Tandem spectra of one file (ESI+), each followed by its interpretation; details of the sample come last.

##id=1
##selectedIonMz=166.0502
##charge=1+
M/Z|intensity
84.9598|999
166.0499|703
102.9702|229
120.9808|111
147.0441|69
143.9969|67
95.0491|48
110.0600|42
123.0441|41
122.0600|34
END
The ion is C8H8NO3+. May be an in-source fragment. Some main peaks are unassigned, so the spectrum may be mixed. RT = 2.2 min

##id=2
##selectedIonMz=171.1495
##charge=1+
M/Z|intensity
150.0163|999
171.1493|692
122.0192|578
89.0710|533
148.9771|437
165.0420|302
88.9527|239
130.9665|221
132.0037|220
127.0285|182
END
Tentative composition C9H19N2O+. This spectrum alone may not be enough to confirm it. Some main peaks are unassigned, so the spectrum may be mixed. RT = 2.6 min

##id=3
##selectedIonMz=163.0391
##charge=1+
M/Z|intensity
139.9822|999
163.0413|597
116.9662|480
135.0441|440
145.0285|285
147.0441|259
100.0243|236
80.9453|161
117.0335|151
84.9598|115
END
Precursor loses H2O to 145.0285, CO to 135.0441, CH2O2 to 117.0335. No confident formula. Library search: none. RT = 2.3 min

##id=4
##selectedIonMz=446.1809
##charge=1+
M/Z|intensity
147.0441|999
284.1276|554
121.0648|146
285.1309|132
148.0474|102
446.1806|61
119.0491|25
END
Tentatively O=C(C=Cc1ccc(OC2OC(CO)C(O)C(O)C2O)cc1)NCCc1ccc(O)cc1 or a related isomer (C23H27NO8, [M+H]+). Likely class: Organooxygen compounds. (p = 0.52). RT = 2.4 min.
Candidates for C23H27NO8 [M+H]+, with the chance of each: O=C(C=Cc1ccc(O)cc1)NCCc1ccc(OC2OC(CO)C(O)C(O)C2O)cc1, p=0.30; O=C(C=Cc1ccc(OC2OC(CO)C(O)C(O)C2O)cc1)NCCc1ccc(O)cc1, p=0.30; none of these, p=0.40
Fragment ions: 446.1806: C23H28NO8+ (precursor); 284.1276: C17H18NO3+ (loss of C6H10O5); 147.0441: C9H7O2+; 121.0648: C8H9O+

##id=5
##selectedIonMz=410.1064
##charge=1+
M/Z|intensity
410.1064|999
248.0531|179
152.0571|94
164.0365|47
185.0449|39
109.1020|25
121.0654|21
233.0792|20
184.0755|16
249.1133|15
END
Ion C16H21NNaO10+, likely [M+Na]+ of C16H21NO10; structure open. A better scan would help confirm this. (p = 0.74). RT = 2.2 min.
Fragment ions: 410.1064: C16H21NNaO10+ (precursor); 249.1133: C14H17O4+ (loss of C2H4NNaO6); 248.0531: C10H11NNaO5+ (loss of C6H10O5); 233.0792: C11H14NaO4+ (loss of C5H7NO6); 185.0449: C8H9O5+; 184.0755: C12H10NO+; 121.0654: C8H9O+; 109.1020: C8H13+

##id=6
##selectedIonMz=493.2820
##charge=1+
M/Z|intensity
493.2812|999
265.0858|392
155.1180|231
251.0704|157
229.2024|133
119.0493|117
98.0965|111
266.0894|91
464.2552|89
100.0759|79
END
Tentatively O=C1C2c3cc(ccc3OC2c2ccc(O)cc2)C2CC(O)=NCCCN1CCCCNCCCN2 or a related isomer (C28H36N4O4, [M+H]+). Likely class: 2-arylbenzofuran flavonoids. (p = 0.52). RT = 2.1 min.
Candidates for C28H36N4O4 [M+H]+, with the chance of each: O=C1C2c3cc(ccc3OC2c2ccc(O)cc2)C2CC(O)=NCCCN1CCCCNCCCN2, p=0.35; O=C1CC2NCCCNCCCCN(CCCN1)C(=O)C=Cc1ccc(O)c(c1)Oc1ccc2cc1, p=0.12; O=C1CC2NCCCNCCCCN(CCCN1)C(=O)C1c3c(cccc32)OC1c1ccc(O)cc1, p=0.11; O=C1CC2NCCCCNCCCN(CCCN1)C(=O)C1c3cc2ccc3OC1c1ccc(O)cc1, p=0.06; none of these, p=0.36
Fragment ions: 493.2812: C28H37N4O4+ (precursor); 464.2552: C27H34N3O4+ (loss of CH3N); 265.0858: C17H13O3+; 251.0704: C16H11O3+; 229.2024: C11H25N4O+; 155.1180: C8H15N2O+; 119.0493: C8H7O+; 100.0759: C5H10NO+; 98.0965: C6H12N+

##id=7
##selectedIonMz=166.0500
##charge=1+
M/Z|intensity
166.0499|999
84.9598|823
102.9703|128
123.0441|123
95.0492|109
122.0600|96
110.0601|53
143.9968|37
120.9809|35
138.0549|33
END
Tentative composition C8H8NO3+. May be an in-source fragment. RT = 2.4 min

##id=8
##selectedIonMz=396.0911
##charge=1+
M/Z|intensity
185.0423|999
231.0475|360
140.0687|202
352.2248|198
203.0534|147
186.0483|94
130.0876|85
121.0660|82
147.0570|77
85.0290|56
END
Tentatively DIMBOA + O-Hex, COc1ccc2c(c1)OC(OC1OC(CO)C(O)C(O)C1O)C(=O)N2O or a related isomer (C15H19NO10, [M+Na]+). A better scan would help confirm this. (p = 0.67). RT = 2.2 min.
Candidates for C15H19NO10 [M+Na]+, with the chance of each: DIMBOA + O-Hex, COc1ccc2c(c1)OC(OC1OC(CO)C(O)C(O)C1O)C(=O)N2O, p=0.67; none of these, p=0.33
Fragment ions: 231.0475: C7H12NaO7+ (loss of C8H7NO3); 203.0534: C6H12NaO6+ (loss of C9H7NO4); 185.0423: C6H10NaO5+; 140.0687: C5H11NNaO2+; 85.0290: C4H5O2+

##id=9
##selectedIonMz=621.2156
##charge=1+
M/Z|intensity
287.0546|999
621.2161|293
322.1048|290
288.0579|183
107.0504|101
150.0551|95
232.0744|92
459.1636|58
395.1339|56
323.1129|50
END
Tentatively COc1cc(C=CCO)cc(OC)c1OC(CO)C(O)c1cc(OC)c(OC2OC(CO)C(O)C(O)C2O)c(OC)c1 or a related isomer (C28H38O14, [M+Na]+). (p = 0.51). RT = 2.3 min.
Candidates for C28H38O14 [M+Na]+, with the chance of each: COc1cc(C=CCO)cc(OC)c1OC(CO)C(O)c1cc(OC)c(OC2OC(CO)C(O)C(O)C2O)c(OC)c1, p=0.07; COc1cc(C(O)C(COC2OC(CO)C(O)C(O)C2O)Oc2c(OC)cc(CC=CO)cc2OC)cc(OC)c1O, p=0.05; none of these, p=0.88
Fragment ions: 621.2161: C28H38NaO14+ (precursor); 459.1636: C22H28NaO9+ (loss of C6H10O5); 323.1129: C16H19O7+; 322.1048: C16H18O7+•

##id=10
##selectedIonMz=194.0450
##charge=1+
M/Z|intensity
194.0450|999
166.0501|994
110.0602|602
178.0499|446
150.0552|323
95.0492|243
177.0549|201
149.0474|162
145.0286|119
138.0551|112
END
The ion is C9H8NO4+. (p = 1.00). RT = 2.1 min.
Candidates for C9H9NO5 [M+H-H2O]+, with the chance of each: DIMBOA, COc1ccc2c(c1)OC(O)C(=O)N2O, p=0.30; none of these, p=0.70
Fragment ions: 194.0450: C9H8NO4+ (precursor); 166.0501: C8H8NO3+ (loss of CO); 150.0552: C8H8NO2+ (loss of CO2); 149.0474: C8H7NO2+•; 138.0551: C7H8NO2+ (loss of C2O2); 110.0602: C6H8NO+ (loss of C3O3); 95.0492: C6H7O+ (loss of C3HNO3)

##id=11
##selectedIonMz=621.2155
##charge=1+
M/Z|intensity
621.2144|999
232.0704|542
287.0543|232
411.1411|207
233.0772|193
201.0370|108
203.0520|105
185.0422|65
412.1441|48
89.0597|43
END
Ion C28H38NaO14+, likely [M+Na]+ of C28H38O14; structure open. (p = 0.90). RT = 2.5 min.
Candidates for C28H38O14 [M+Na]+, with the chance of each: COc1cc(C(O)C(COC2OC(CO)C(O)C(O)C2O)Oc2c(OC)cc(CC=CO)cc2OC)cc(OC)c1O, p=0.10; COc1cc(C(OC2OC(CO)C(O)C(O)C2O)C(CO)Oc2c(OC)cc(C=CCO)cc2OC)cc(OC)c1O, p=0.09; COc1cc(C=CCO)cc(OC)c1OC(CO)C(O)c1cc(OC)c(OC2OC(CO)C(O)C(O)C2O)c(OC)c1, p=0.04; none of these, p=0.77
Fragment ions: 621.2144: C28H38NaO14+ (precursor); 411.1411: C21H24NaO7+; 233.0772: C11H14NaO4+; 232.0704: C11H13NaO4+•; 203.0520: C6H12NaO6+; 201.0370: C6H10NaO6+; 185.0422: C6H10NaO5+; 89.0597: C4H9O2+

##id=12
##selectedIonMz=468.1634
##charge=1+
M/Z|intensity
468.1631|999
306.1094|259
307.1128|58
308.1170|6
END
Tentative composition C23H27NNaO8+. A better scan would help confirm this. (p = 0.86). RT = 2.3 min.
Fragment ions: 468.1631: C23H27NNaO8+ (precursor); 306.1094: C17H17NNaO3+ (loss of C6H10O5)

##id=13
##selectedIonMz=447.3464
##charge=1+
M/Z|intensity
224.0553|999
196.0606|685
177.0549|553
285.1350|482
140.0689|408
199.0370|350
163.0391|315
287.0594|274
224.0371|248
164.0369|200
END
The ion is C28H47O4+. Some main peaks are unassigned, so the spectrum may be mixed. RT = 2.1 min

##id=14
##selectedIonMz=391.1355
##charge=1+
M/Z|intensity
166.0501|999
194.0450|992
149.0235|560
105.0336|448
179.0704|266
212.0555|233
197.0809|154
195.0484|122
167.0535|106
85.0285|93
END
Likely DIMBOA + O-Hex, COc1ccc2c(c1)OC(OC1OC(CO)C(O)C(O)C1O)C(=O)N2O or a close isomer (C15H19NO10, [M+NH4]+). Likely class: Organooxygen compounds. (p = 0.86). RT = 2.1 min.
Candidates for C15H19NO10 [M+NH4]+, with the chance of each: DIMBOA + O-Hex, COc1ccc2c(c1)OC(OC1OC(CO)C(O)C(O)C1O)C(=O)N2O, p=0.86; none of these, p=0.14
Fragment ions: 212.0555: C9H10NO5+ (loss of C6H13NO5); 197.0809: C10H13O4+ (loss of C5H10N2O6); 194.0450: C9H8NO4+ (loss of C6H15NO6); 179.0704: C10H11O3+; 166.0501: C8H8NO3+; 149.0235: C8H5O3+; 105.0336: C7H5O+; 85.0285: C4H5O2+

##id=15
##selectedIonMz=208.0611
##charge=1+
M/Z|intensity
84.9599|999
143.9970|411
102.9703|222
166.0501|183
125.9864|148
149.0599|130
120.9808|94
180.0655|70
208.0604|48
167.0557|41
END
Probably not a sample metabolite as such: calcium adduct ion, CaC4H14N3O4+. (p = 0.65). RT = 2.2 min

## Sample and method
Organism: Zea mays with Bacillus subtilis
Acquired on: Q-Exactive
Study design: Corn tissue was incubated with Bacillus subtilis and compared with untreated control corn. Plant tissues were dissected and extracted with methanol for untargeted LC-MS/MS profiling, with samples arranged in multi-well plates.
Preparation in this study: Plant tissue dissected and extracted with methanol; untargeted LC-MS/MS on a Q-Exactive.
Extract: methanol
Treatment: Bacillus subtilis inoculation
Material: corn plant tissue
Study: Corn-Bacillus Interaction V
Repository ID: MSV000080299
